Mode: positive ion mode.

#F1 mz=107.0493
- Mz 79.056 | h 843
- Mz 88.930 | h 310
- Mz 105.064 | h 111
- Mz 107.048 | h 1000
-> Ion formula probably C7H7O+. Retention 73 s.

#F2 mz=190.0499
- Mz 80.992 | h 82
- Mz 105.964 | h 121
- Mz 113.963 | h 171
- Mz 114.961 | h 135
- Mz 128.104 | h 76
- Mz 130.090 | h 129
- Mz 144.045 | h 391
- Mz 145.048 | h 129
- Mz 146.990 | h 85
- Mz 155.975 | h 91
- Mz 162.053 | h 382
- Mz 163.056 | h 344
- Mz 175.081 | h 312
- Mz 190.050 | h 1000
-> C10H8NO3+; most likely C10H7NO3 as [M+H]+. No structure assigned. Retention 142 s.

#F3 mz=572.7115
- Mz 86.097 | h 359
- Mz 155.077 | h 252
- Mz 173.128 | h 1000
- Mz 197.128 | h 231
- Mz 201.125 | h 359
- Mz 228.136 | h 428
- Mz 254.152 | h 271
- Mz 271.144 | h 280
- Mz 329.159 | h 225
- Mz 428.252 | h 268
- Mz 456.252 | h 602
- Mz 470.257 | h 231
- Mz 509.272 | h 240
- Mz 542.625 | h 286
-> By mass alone: 173.128 C8H17N2O2+, 86.097 C5H12N+. Commonly read as 86.097 (leucine or isoleucine immonium), though other structures fit. Formula: undetermined. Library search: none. Retention 203 s.

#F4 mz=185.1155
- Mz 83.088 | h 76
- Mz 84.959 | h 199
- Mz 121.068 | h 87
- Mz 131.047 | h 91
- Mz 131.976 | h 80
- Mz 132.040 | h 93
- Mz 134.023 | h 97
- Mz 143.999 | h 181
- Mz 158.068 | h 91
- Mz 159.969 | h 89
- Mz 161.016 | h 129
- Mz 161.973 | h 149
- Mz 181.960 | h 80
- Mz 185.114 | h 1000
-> Formula: undetermined. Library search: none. Retention 206 s.

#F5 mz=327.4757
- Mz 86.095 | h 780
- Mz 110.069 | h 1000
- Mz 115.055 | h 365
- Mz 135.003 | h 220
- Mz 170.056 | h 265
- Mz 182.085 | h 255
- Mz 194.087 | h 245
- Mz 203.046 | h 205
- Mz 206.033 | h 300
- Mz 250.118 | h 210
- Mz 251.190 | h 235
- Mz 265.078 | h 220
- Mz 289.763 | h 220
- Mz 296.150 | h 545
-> Formula: undetermined. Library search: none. Retention 211 s.

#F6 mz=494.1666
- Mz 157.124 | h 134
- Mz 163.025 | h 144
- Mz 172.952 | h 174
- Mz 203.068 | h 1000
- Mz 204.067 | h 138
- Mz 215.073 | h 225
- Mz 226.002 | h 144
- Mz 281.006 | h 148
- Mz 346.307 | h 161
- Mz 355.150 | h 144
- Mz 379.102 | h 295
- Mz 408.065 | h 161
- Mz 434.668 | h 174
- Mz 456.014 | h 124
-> Formula: undetermined. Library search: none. Retention 230 s.

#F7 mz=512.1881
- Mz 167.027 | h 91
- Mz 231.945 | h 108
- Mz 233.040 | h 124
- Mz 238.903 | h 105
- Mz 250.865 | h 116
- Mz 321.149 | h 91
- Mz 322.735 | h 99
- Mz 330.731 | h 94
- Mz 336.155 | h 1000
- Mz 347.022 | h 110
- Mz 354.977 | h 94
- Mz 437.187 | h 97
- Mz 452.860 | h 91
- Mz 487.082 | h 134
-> C25H31NNaO9+; most likely C25H31NO9 as [M+Na]+. No structure assigned. Another ion of the same compound would help confirm this. Retention 292 s.
Peaks: 321.149 C21H21O3+ | 336.155 C16H25NaO6+•

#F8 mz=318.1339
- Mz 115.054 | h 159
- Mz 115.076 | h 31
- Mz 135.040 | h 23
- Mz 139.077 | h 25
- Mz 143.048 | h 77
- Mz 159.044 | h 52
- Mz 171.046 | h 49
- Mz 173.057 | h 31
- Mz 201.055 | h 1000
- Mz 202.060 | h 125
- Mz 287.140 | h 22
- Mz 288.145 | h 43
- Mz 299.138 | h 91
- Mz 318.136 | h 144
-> Composition C17H20NO5+; not identified further. A better scan would help confirm this. Retention 295 s.
Peaks: 115.054 C9H7+ | 143.048 C10H7O+ | 159.044 C10H7O2+ | 201.055 C12H9O3+ | 318.136 C17H20NO5+ precursor

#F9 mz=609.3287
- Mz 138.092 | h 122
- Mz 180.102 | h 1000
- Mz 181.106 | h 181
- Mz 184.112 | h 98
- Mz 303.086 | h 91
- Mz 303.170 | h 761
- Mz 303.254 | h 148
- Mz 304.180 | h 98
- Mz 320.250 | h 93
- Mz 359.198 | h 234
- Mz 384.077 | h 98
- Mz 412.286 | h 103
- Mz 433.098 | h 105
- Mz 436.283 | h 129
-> Ion formula probably C33H45N4O7+. Class: Tetrapyrroles and derivatives. Retention 297 s.
Peaks: 138.092 C8H12NO+ | 180.102 C10H14NO2+ | 184.112 C13H14N+ | 303.086 C16H15O6+ | 303.170 C17H23N2O3+ | 304.180 C20H22N3+ | 359.198 C20H27N2O4+ | 412.286 C26H38NO3+

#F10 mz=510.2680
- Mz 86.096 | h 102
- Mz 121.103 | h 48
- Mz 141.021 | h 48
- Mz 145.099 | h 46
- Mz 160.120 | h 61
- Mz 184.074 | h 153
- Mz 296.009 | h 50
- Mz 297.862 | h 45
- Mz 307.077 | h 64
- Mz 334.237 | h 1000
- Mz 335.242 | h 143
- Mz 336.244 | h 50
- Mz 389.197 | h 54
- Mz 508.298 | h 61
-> Ion formula probably C26H40NO9+. A better scan would help confirm this. Retention 346 s.
Peaks: 86.096 C5H12N+ | 184.074 C9H12O4+• | 334.237 C20H32NO3+ | 389.197 C22H29O6+

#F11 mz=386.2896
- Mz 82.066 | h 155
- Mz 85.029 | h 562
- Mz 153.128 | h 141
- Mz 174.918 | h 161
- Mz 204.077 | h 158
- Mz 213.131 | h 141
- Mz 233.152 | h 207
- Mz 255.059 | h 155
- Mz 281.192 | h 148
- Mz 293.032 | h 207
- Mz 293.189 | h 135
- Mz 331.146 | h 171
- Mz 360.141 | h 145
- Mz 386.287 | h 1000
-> By mass alone: 85.029 C4H5O2+, 82.066 C5H8N+. Formula: undetermined. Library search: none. Retention 357 s.

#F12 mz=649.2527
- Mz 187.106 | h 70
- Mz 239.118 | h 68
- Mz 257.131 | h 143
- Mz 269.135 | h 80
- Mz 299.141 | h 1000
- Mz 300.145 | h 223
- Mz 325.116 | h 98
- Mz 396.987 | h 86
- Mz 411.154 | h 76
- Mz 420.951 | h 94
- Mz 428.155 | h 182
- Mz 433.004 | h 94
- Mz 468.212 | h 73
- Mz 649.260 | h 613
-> Formula: undetermined. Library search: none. Retention 377 s.

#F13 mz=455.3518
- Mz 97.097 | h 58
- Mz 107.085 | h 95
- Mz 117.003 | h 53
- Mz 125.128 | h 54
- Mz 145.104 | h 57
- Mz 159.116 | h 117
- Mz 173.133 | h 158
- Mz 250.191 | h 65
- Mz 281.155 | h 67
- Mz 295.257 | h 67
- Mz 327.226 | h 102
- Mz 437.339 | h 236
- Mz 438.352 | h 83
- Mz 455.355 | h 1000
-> Composition C30H47O3+; not identified further. Retention 401 s.

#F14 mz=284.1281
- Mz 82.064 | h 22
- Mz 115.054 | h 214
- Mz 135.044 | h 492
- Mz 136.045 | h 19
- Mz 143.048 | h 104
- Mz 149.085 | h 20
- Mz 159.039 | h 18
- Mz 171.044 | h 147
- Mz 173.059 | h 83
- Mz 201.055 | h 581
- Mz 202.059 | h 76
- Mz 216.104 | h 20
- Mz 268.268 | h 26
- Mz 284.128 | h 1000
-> Composition C17H18NO3+; not identified further. A better scan would help confirm this. Retention 408 s.
Peaks: 115.054 C9H7+ | 135.044 C8H7O2+ | 171.044 C11H7O2+ | 173.059 C11H9O2+ | 201.055 C12H9O3+ (loss of C5H9N) | 284.128 C17H18NO3+ precursor

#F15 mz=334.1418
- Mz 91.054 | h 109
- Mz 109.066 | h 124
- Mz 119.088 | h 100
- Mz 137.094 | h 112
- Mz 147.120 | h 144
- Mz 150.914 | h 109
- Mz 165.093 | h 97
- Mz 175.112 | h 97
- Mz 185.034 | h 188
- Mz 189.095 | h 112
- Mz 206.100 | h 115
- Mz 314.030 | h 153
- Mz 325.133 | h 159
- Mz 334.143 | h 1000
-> Composition C19H21NNaO3+; not identified further. Another ion of the same compound would help confirm this. Retention 428 s.

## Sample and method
Organism: Homo sapiens
Mass spectrometer: maXis 4G
Preparation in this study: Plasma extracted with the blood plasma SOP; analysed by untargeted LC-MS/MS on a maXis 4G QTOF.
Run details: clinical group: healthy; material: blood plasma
Data set: Nobel twin study blood plasma
MassIVE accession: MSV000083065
